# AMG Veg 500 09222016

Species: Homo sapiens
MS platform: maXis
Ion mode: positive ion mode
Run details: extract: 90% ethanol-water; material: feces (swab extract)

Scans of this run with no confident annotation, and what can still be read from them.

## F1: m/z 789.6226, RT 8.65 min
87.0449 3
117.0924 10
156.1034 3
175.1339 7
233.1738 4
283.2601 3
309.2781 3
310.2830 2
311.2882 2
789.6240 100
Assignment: Low-mass fragments fit 87.0449 C4H7O2+. Formula: undetermined. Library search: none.

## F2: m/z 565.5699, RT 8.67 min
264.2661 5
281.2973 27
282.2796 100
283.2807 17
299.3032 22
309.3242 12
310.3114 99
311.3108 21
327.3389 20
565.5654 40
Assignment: Tentatively N-[2-(hexadecanoylamino)ethyl]octadecanamide, CCCCCCCCCCCCCCCCCC(=O)NCCNC(=O)CCCCCCCCCCCCCCC or a related isomer (C36H72N2O2, [M+H]+).
Candidates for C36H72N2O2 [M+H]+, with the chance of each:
N-[2-(hexadecanoylamino)ethyl]octadecanamide, CCCCCCCCCCCCCCCCCC(=O)NCCNC(=O)CCCCCCCCCCCCCCC 0.42
not listed 0.58

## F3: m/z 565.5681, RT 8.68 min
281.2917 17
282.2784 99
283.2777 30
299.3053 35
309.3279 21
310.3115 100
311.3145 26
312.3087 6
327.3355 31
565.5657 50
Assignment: Tentatively N-[2-(hexadecanoylamino)ethyl]octadecanamide, CCCCCCCCCCCCCCCCCC(=O)NCCNC(=O)CCCCCCCCCCCCCCC or a related isomer (C36H72N2O2, [M+H]+).
Candidates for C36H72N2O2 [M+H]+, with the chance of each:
N-[2-(hexadecanoylamino)ethyl]octadecanamide, CCCCCCCCCCCCCCCCCC(=O)NCCNC(=O)CCCCCCCCCCCCCCC 0.41
not listed 0.59

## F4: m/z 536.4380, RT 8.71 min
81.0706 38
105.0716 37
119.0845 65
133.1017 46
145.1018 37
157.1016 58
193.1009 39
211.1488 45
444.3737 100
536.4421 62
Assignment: Low-mass fragments fit 157.1016 C12H13+, 145.1018 C11H13+, 133.1017 C10H13+, 81.0706 C6H9+. Formula: undetermined. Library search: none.

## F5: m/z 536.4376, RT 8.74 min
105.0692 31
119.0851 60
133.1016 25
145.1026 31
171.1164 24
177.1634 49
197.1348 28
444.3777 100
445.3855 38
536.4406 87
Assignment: Low-mass fragments fit 171.1164 C13H15+, 133.1016 C10H13+, 119.0851 C9H11+, 105.0692 C8H9+. Formula: undetermined. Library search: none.

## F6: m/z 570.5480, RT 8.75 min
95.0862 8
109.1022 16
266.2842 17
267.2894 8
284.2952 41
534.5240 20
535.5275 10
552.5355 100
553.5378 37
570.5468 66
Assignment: Tentatively the lipid Cer 35:0;O3 (C35H71NO4, [M+H]+).

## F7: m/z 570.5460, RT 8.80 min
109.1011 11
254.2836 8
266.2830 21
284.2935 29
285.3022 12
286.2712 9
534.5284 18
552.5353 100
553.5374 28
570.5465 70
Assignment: Losses from the precursor: H2O to 552.5353. Tentatively the lipid Cer 35:0;O3 (C35H71NO4, [M+H]+).

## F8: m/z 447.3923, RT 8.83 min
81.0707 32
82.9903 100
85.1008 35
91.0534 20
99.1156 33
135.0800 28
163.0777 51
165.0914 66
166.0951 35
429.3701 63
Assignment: Low-mass fragments fit 85.1008 C6H13+, 81.0707 C6H9+. Formula: undetermined. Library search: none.

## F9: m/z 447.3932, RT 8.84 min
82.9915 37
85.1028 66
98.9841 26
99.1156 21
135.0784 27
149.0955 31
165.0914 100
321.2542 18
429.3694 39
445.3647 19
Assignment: Formula: undetermined. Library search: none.

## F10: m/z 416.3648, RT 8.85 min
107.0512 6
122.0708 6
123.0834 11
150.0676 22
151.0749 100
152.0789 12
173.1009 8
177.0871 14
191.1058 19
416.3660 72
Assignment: Low-mass fragments fit 122.0708 C6H8N3+. Formula candidates: C24H51NO2P+ 0.09. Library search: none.

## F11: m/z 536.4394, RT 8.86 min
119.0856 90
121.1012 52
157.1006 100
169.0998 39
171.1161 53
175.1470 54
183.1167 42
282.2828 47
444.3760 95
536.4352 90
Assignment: Low-mass fragments fit 157.1006 C12H13+, 121.1012 C9H13+, 119.0856 C9H11+. Formula: undetermined. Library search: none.

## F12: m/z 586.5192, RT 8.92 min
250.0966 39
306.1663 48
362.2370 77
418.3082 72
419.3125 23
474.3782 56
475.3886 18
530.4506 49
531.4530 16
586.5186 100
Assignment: Tentative composition C36H69NNaO3+. Another ion of the same compound would help confirm this. Much of the strong signal is not assigned to this ion.

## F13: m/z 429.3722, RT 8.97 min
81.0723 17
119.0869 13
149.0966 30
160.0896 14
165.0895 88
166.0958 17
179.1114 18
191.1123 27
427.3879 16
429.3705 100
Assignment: Composition C29H49O2+; not identified further.

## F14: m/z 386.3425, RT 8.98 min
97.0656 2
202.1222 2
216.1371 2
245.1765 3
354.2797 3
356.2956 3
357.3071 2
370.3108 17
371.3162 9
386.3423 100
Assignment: Low-mass fragments fit 97.0656 C6H9O+. Formula: undetermined. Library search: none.

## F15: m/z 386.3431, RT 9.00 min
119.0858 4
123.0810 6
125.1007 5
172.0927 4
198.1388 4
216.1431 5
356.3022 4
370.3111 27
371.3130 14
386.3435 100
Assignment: Low-mass fragments fit 123.0810 C8H11O+, 119.0858 C9H11+. Formula: undetermined. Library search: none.

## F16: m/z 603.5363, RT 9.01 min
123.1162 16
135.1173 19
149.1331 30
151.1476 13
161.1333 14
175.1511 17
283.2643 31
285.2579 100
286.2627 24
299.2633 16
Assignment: Tentative composition C39H71O4+. This scan alone may not settle the call.

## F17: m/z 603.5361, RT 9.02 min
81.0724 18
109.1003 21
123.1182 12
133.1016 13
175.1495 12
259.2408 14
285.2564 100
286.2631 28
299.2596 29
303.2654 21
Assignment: Tentative composition C39H71O4+. This scan alone may not settle the call.

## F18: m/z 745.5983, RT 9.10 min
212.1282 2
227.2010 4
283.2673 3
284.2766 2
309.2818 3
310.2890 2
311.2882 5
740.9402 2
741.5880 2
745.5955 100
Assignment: Formula: undetermined. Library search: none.

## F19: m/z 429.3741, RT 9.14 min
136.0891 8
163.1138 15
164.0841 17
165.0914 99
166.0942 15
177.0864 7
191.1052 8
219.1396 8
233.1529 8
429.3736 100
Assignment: Tentative composition C29H49O2+.

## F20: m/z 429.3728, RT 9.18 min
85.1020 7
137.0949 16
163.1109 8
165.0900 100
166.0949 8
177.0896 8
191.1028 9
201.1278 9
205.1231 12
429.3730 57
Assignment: Composition C29H49O2+; not identified further.

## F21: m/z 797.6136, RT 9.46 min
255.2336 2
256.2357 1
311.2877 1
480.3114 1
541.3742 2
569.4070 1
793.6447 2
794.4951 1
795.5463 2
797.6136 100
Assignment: Tentative composition C44H86NaO10+. Another ion of the same compound would help confirm this.

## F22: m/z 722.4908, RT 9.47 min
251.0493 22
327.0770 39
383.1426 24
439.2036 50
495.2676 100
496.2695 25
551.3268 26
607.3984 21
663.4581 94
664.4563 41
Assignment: Tentative composition C44H69NO5P+.

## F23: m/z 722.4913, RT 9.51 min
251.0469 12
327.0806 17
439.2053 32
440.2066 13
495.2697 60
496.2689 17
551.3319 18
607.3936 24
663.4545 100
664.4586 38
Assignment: Tentative composition C44H69NO5P+.

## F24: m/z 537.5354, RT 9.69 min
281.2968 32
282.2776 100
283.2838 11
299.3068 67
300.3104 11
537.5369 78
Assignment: Tentative composition C34H69N2O2+. This scan alone may not settle the call.

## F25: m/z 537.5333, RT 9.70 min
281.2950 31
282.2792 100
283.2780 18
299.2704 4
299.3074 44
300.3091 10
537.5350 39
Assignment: Tentatively N-[2-(hexadecanoylamino)ethyl]hexadecanamide, CCCCCCCCCCCCCCCC(=O)NCCNC(=O)CCCCCCCCCCCCCCC or a related isomer (C34H68N2O2, [M+H]+). Likely class: Fatty Acyls.
Candidates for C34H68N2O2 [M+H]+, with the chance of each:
N-[2-(hexadecanoylamino)ethyl]hexadecanamide, CCCCCCCCCCCCCCCC(=O)NCCNC(=O)CCCCCCCCCCCCCCC 0.67
not listed 0.33

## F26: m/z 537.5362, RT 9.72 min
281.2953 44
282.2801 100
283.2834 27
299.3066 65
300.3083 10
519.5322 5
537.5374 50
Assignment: Tentatively N-[2-(hexadecanoylamino)ethyl]hexadecanamide, CCCCCCCCCCCCCCCC(=O)NCCNC(=O)CCCCCCCCCCCCCCC or a related isomer (C34H68N2O2, [M+H]+). Likely class: Fatty Acyls.
Candidates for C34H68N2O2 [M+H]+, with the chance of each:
N-[2-(hexadecanoylamino)ethyl]hexadecanamide, CCCCCCCCCCCCCCCC(=O)NCCNC(=O)CCCCCCCCCCCCCCC 0.67
not listed 0.33

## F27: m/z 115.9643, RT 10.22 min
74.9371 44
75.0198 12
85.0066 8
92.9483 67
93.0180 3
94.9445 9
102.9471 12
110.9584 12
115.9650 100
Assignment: Reads as inorganic or metal-containing ion.

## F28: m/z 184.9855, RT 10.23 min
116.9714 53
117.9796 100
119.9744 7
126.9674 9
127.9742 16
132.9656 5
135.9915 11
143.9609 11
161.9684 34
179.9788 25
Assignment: Reads as inorganic or metal-containing ion.

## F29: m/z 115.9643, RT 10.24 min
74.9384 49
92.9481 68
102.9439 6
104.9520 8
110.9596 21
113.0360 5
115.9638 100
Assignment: Reads as inorganic or metal-containing ion.

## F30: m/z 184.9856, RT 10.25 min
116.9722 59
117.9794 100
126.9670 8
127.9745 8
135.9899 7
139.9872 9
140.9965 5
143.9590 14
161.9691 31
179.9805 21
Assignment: Reads as inorganic or metal-containing ion.
